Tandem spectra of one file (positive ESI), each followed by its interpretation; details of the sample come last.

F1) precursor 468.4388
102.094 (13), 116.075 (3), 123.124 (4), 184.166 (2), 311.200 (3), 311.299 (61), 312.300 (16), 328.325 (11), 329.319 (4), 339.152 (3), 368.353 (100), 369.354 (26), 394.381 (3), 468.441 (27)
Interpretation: Composition C29H58NO3+; not identified further. A better scan would help confirm this. RT = 495 s

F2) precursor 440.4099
102.096 (7), 169.067 (5), 184.174 (8), 188.145 (5), 227.086 (5), 263.083 (6), 281.094 (5), 283.265 (74), 284.266 (18), 300.291 (11, C18H38NO2+ (loss of C9H16O)), 301.288 (5), 340.320 (100, C21H42NO2+ (loss of C6H12O)), 341.327 (20), 440.409 (36, C27H54NO3+ (precursor))
Interpretation: Ion C27H54NO3+, likely [M+H]+ of C27H53NO3; structure open. A better scan would help confirm this. RT = 466 s.
Candidates for C27H53NO3 [M+H]+, with the chance of each: CCCCCCCCCCCCCCCC(=O)OCCN1C(C)(C)CC(O)CC1(C)C (in silico) (18%) | something else (82%)

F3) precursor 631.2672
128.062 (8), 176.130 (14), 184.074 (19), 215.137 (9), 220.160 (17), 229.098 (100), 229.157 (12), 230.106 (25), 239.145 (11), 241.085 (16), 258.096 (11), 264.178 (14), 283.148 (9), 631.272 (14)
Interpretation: Unknown. RT = 491 s

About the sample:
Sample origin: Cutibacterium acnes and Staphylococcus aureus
MS platform: maXis
Extract: methanol-water (4:1)
Strain: KPA171202 and JE2
Setting: anaerobic
Medium: BHI with XAD16
Treatment: coculture
Material: culture XAD16 extract
Method: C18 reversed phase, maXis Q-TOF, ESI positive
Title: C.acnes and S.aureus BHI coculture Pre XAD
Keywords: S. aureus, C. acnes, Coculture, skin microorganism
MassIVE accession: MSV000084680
